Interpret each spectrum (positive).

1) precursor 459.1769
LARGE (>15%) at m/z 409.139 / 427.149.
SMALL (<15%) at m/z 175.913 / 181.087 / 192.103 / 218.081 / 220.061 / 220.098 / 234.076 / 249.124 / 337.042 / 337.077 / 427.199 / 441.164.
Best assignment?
Ion C23H27N2O8+, likely [M+H]+ of C23H26N2O8; structure open. Estimated probability 0.83. Elutes at 351 s.
Peak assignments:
  m/z 181.087 C10H13O3+
  m/z 192.103 C11H14NO2+
  m/z 218.081 C12H12NO3+
  m/z 220.061 C11H10NO4+
  m/z 220.098 C12H14NO3+
  m/z 234.076 C12H12NO4+
  m/z 249.124 C13H17N2O3+
  m/z 409.139 C22H21N2O6+ (CH6O2 lost)
  m/z 427.149 C22H23N2O7+ (CH4O lost)
  m/z 441.164 C23H25N2O7+ (H2O lost)

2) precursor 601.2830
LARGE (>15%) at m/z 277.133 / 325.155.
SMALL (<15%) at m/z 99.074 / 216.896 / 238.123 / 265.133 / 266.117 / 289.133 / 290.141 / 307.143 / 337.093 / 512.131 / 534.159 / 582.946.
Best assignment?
Composition C27H46NaO13+; not identified further. This scan alone may not settle the call. Some main peaks are unassigned, so the spectrum may be mixed. Elutes at 357 s.

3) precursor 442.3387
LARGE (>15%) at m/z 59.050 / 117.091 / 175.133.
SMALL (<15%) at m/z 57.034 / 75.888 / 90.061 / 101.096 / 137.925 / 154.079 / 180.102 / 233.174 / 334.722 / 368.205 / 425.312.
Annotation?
Likely PPG (7), CC(O)COC(C)COC(C)COC(C)COC(C)COC(C)COC(C)CO (C21H44O8, [M+NH4]+). Likely class: Organooxygen compounds. Estimated probability 0.85. Elutes at 370 s.
Peak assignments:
  m/z 57.034 C3H5O+
  m/z 59.050 C3H7O+
  m/z 101.096 C6H13O+
  m/z 117.091 C6H13O2+
  m/z 175.133 C9H19O3+
  m/z 180.102 C10H14NO2+
  m/z 233.174 C12H25O4+
  m/z 425.312 C21H45O8+ (NH3 lost)
Ranked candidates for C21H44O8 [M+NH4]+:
  PPG (7), CC(O)COC(C)COC(C)COC(C)COC(C)COC(C)COC(C)CO: 85%
  CC(O)COCC(C)OCC(C)OCC(C)OCC(C)OCC(C)OCC(C)O: 3%
  other: 12%

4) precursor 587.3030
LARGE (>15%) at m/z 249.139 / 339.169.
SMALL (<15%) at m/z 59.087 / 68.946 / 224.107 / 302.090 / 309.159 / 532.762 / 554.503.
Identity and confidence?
Ion formula probably C29H47O12+. Another ion of the same compound would help confirm this. Some main peaks are unassigned, so the spectrum may be mixed. Elutes at 377 s.

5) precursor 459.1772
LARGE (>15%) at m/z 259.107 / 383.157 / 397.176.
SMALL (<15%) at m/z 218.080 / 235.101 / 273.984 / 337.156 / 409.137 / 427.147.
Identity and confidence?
Unknown. Elutes at 386 s.

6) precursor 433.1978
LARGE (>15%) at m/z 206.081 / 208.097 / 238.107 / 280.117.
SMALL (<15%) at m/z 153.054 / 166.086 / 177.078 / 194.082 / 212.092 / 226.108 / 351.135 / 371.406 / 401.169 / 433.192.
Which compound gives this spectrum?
Candidate ion formulas, none certain: C22H29N2O7+ (90% of fragment height). Elutes at 381 s.

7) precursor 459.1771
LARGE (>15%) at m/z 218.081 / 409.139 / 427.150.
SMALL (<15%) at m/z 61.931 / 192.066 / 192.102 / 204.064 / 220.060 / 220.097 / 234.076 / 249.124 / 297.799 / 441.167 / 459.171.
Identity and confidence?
Ion C23H27N2O8+, likely [M+H]+ of C23H26N2O8; structure open. Estimated probability 0.83. Elutes at 349 s.
Peak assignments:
  m/z 192.102 C11H14NO2+
  m/z 218.081 C12H12NO3+
  m/z 220.060 C11H10NO4+
  m/z 220.097 C12H14NO3+
  m/z 249.124 C13H17N2O3+
  m/z 409.139 C22H21N2O6+ (CH6O2 lost)
  m/z 427.150 C22H23N2O7+ (CH4O lost)
  m/z 441.167 C23H25N2O7+ (H2O lost)

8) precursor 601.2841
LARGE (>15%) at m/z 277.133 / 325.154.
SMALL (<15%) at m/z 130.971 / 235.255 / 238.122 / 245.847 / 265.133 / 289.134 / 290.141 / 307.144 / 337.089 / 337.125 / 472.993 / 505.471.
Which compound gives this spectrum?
Ion formula probably C27H46NaO13+. This scan alone may not settle the call. Some main peaks are unassigned, so the spectrum may be mixed. Elutes at 360 s.

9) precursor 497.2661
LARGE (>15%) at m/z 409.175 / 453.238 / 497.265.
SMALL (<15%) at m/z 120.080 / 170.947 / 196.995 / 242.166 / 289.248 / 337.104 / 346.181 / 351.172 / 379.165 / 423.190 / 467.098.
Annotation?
Candidate ion formulas, none certain: C28H37N2O6+ (69% of fragment height). Elutes at 366 s.

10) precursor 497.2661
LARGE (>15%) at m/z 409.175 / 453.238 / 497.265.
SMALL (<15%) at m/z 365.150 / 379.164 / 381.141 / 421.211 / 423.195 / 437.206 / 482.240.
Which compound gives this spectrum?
Candidate ion formulas, none certain: C28H37N2O6+ (84% of fragment height). Elutes at 367 s.

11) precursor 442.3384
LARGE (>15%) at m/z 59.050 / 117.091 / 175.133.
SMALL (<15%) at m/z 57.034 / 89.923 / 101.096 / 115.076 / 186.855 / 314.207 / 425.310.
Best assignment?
Likely PPG (7), CC(O)COC(C)COC(C)COC(C)COC(C)COC(C)COC(C)CO (C21H44O8, [M+NH4]+). Estimated probability 0.86. Elutes at 373 s.
Peak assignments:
  m/z 57.034 C3H5O+
  m/z 59.050 C3H7O+
  m/z 115.076 C6H11O2+
  m/z 117.091 C6H13O2+
  m/z 175.133 C9H19O3+
  m/z 425.310 C21H45O8+ (NH3 lost)
Ranked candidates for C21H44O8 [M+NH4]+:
  PPG (7), CC(O)COC(C)COC(C)COC(C)COC(C)COC(C)COC(C)CO: 86%
  CC(O)COCC(C)OCC(C)OCC(C)OCC(C)OCC(C)OCC(C)O: 3%
  other: 11%

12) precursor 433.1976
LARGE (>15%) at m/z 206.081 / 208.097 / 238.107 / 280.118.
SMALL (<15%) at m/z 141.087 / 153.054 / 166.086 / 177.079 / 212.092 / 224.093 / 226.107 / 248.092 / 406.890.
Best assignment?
Candidate ion formulas, none certain: C22H29N2O7+ (94% of fragment height). The first would be C22H28N2O7 as [M+H]+. Assuming C22H29N2O7+: fragments: 280.118 C14H18NO5+, 238.107 C12H16NO4+, 208.097 C11H14NO3+, 206.081 C11H12NO3+, 166.086 C9H12NO2+, 153.054 C8H9O3+. Elutes at 380 s.

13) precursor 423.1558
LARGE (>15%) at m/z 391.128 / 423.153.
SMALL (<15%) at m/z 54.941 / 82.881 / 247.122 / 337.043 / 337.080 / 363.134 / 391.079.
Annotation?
Ion C23H23N2O6+, likely [M+H]+ of C23H22N2O6; structure open. This scan alone may not settle the call. Estimated probability 0.86. Elutes at 353 s.
Peak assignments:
  m/z 247.122 C14H17NO3+•
  m/z 363.134 C21H19N2O4+ (C2H4O2 lost)
  m/z 391.128 C22H19N2O5+ (CH4O lost)
  m/z 423.153 precursor

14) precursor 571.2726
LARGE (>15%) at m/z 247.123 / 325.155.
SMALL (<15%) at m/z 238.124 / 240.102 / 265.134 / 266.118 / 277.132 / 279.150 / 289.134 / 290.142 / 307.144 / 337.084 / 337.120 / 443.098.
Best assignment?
Ion formula probably C28H43O12+. Another ion of the same compound would help confirm this. Some main peaks are unassigned, so the spectrum may be mixed. Elutes at 356 s.

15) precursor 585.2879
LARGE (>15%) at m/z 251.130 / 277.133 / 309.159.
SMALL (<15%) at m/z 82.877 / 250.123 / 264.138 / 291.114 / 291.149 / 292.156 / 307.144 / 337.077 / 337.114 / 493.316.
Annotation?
Composition C27H46NaO12+; not identified further. This scan alone may not settle the call. Some main peaks are unassigned, so the spectrum may be mixed. Elutes at 367 s.

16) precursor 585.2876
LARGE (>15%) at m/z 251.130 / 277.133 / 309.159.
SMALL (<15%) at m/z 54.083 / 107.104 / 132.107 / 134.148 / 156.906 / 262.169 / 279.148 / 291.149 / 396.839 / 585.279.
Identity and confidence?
Composition C27H46NaO12+; not identified further. This scan alone may not settle the call. Some main peaks are unassigned, so the spectrum may be mixed. Elutes at 370 s.

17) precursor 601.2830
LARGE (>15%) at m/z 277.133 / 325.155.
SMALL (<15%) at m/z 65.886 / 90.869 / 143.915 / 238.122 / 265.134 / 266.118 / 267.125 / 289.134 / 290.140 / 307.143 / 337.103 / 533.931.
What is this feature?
Composition C27H46NaO13+; not identified further. This scan alone may not settle the call. Some main peaks are unassigned, so the spectrum may be mixed. Elutes at 357 s.

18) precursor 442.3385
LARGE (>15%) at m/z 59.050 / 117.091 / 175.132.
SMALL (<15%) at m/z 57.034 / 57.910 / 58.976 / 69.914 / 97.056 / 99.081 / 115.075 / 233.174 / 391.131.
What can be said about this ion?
Likely PPG (7), CC(O)COC(C)COC(C)COC(C)COC(C)COC(C)COC(C)CO (C21H44O8, [M+NH4]+). Estimated probability 0.86. Elutes at 372 s.
Peak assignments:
  m/z 57.034 C3H5O+
  m/z 59.050 C3H7O+
  m/z 99.081 C6H11O+
  m/z 115.075 C6H11O2+
  m/z 117.091 C6H13O2+
  m/z 175.132 C9H19O3+
  m/z 233.174 C12H25O4+
Ranked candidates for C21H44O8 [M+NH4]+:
  PPG (7), CC(O)COC(C)COC(C)COC(C)COC(C)COC(C)COC(C)CO: 86%
  CC(O)COCC(C)OCC(C)OCC(C)OCC(C)OCC(C)OCC(C)O: 3%
  other: 11%

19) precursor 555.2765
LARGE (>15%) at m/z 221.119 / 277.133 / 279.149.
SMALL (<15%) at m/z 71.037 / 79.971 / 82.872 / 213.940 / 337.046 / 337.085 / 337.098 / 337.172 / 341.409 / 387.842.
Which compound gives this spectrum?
Ion formula probably C26H44NaO11+. This scan alone may not settle the call. Some main peaks are unassigned, so the spectrum may be mixed. Elutes at 373 s.

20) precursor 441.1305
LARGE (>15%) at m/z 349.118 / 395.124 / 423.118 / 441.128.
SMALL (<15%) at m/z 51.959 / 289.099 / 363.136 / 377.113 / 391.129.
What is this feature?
Candidate ion formulas, none certain: C22H21N2O8+ (96% of fragment height). The first would be C22H20N2O8 as [M+H]+. Assuming C22H21N2O8+: assigned ions: 423.118 C22H19N2O7+, 395.124 C21H19N2O6+, 377.113 C21H17N2O5+, 349.118 C20H17N2O4+. Elutes at 360 s.

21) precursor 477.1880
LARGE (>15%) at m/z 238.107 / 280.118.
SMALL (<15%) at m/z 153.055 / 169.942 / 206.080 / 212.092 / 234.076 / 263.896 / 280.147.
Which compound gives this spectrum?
Candidate ion formulas, none certain: C24H33N2O4S2+ (89% of fragment height). Elutes at 369 s.

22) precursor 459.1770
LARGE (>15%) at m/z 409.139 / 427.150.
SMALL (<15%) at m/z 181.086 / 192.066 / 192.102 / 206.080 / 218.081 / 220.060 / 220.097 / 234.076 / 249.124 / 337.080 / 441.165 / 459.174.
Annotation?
Ion C23H27N2O8+, likely [M+H]+ of C23H26N2O8; structure open. Estimated probability 0.83. Elutes at 351 s.
Peak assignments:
  m/z 192.066 C10H10NO3+
  m/z 192.102 C11H14NO2+
  m/z 218.081 C12H12NO3+
  m/z 220.097 C12H14NO3+
  m/z 249.124 C13H17N2O3+
  m/z 409.139 C22H21N2O6+ (CH6O2 lost)
  m/z 427.150 C22H23N2O7+ (CH4O lost)
  m/z 441.165 C23H25N2O7+ (H2O lost)
  m/z 459.174 precursor

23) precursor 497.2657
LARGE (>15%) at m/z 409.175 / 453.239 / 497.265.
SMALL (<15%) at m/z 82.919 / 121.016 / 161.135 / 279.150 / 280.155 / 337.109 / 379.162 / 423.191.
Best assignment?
Candidate ion formulas, none certain: C28H37N2O6+ (83% of fragment height). Elutes at 360 s.

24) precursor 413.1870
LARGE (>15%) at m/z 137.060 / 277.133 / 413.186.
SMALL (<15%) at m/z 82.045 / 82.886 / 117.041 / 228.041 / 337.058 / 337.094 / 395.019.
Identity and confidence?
Candidate ion formulas, none certain: C23H26FN2O4+ (76% of fragment height); C26H25N2O3+ (72% of fragment height). Elutes at 352 s.

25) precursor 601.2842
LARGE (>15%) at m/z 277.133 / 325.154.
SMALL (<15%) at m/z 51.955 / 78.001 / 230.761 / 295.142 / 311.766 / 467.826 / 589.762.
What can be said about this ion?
Ion formula probably C27H46NaO13+. This scan alone may not settle the call. Elutes at 358 s.

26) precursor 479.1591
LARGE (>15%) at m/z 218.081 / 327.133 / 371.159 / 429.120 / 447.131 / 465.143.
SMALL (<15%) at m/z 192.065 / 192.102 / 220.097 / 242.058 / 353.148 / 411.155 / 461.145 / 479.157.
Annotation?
Candidate ion formulas, none certain: C22H28N2O8P+ (96% of fragment height). Elutes at 385 s.

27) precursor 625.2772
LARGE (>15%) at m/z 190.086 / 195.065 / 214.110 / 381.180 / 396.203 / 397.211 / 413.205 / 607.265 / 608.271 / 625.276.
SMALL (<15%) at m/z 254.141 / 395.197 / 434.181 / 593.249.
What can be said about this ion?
[M+H]+ of C33H40N2O10; a weak lead is COC(=O)C1C2CC3c4[nH]c5cc(OC)ccc5c4CC[N+]3([O-])CC2CC(OC(=O)c2cc(OC)c(OC)c(OC)c2)C1OC or something close to it. Estimated probability 0.52. Elutes at 363 s.
Peak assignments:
  m/z 190.086 C11H12NO2+
  m/z 195.065 C10H11O4+
  m/z 214.110 C13H14N2O+•
  m/z 254.141 C16H18N2O+•
  m/z 381.180 C22H25N2O4+
  m/z 395.197 C23H27N2O4+
  m/z 396.203 C20H30NO7+
  m/z 397.211 C23H29N2O4+
  m/z 413.205 C20H31NO8+•
  m/z 434.181 C22H28NO8+ (C11H13NO2 lost)
  m/z 593.249 C32H37N2O9+ (CH4O lost)
  m/z 607.265 C33H39N2O9+ (H2O lost)
  m/z 608.271 C33H40N2O9+•
  m/z 625.276 precursor
Ranked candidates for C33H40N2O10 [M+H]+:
  COC(=O)C1C2CC3c4[nH]c5cc(OC)ccc5c4CC[N+]3([O-])CC2CC(OC(=O)c2cc(OC)c(OC)c(OC)c2)C1OC: 36%
  other: 64%

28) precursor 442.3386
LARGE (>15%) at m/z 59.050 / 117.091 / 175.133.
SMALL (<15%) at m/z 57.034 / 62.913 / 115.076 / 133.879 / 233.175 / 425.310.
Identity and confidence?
Likely PPG (7), CC(O)COC(C)COC(C)COC(C)COC(C)COC(C)COC(C)CO (C21H44O8, [M+NH4]+). Estimated probability 0.86. Elutes at 371 s.
Peak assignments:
  m/z 57.034 C3H5O+
  m/z 59.050 C3H7O+
  m/z 115.076 C6H11O2+
  m/z 117.091 C6H13O2+
  m/z 175.133 C9H19O3+
  m/z 233.175 C12H25O4+
  m/z 425.310 C21H45O8+ (NH3 lost)
Ranked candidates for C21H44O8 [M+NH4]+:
  PPG (7), CC(O)COC(C)COC(C)COC(C)COC(C)COC(C)COC(C)CO: 86%
  CC(O)COCC(C)OCC(C)OCC(C)OCC(C)OCC(C)OCC(C)O: 3%
  other: 11%

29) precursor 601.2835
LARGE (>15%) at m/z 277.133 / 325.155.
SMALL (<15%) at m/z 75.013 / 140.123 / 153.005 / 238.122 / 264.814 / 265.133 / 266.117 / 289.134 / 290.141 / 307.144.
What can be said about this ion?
Ion formula probably C27H46NaO13+. This scan alone may not settle the call. Some main peaks are unassigned, so the spectrum may be mixed. Elutes at 361 s.

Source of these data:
Organism or sample type: Ochrosia elliptica
MS platform: Orbitrap Fusion
Sample: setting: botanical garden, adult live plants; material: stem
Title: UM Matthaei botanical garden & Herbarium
